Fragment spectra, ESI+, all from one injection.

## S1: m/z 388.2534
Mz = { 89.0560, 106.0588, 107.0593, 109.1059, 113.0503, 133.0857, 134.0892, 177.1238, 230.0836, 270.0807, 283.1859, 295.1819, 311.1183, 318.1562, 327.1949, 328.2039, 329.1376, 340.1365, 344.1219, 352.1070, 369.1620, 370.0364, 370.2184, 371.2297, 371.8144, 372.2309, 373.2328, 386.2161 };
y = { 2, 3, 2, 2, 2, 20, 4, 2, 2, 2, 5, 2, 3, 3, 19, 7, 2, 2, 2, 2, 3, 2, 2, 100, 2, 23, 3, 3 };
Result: Candidate ion formulas, none certain: C20H35N3NaO3+ (51% of fragment height). Eluted at 6.7 min.

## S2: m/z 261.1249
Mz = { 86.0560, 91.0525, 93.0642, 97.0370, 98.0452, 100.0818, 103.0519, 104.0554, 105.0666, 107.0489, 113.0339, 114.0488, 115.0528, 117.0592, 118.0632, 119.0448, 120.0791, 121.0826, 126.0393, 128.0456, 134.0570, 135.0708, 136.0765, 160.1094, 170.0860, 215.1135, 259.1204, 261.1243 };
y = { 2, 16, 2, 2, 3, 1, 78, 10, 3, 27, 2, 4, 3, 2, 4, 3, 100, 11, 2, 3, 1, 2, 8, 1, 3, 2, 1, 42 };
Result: Tentative composition C14H17N2O3+. Confidence 0.79. Eluted at 6.7 min.
Peak assignments: 91.0525 = C7H7+; 103.0519 = C8H7+; 107.0489 = C7H7O+; 120.0791 = C8H10N+; 136.0765 = C8H10NO+

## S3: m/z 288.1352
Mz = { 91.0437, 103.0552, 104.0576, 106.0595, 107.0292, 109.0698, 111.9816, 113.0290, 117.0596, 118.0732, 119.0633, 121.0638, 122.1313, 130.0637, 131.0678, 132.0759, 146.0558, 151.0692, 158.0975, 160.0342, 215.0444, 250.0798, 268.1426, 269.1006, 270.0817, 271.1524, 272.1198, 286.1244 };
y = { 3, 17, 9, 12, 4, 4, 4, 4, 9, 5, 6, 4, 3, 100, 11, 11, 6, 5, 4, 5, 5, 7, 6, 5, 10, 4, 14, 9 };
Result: Tentative composition C15H18N3O3+. This scan alone may not settle the call. Confidence 0.73. Eluted at 6.8 min.
Peak assignments: 103.0552 = C8H7+; 130.0637 = C9H8N+; 132.0759 = C4H10N3O2+; 146.0558 = C4H8N3O3+; 158.0975 = C11H12N+; 215.0444 = C11H7N2O3+

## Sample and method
Source: Bacillus subtilis
Instrument: micrOTOF-Q II
Insecticidal activity class: A
Extract: ethyl acetate
Medium: A1 liquid medium
Method: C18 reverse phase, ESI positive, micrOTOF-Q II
Material: bacterial culture extract
Dataset: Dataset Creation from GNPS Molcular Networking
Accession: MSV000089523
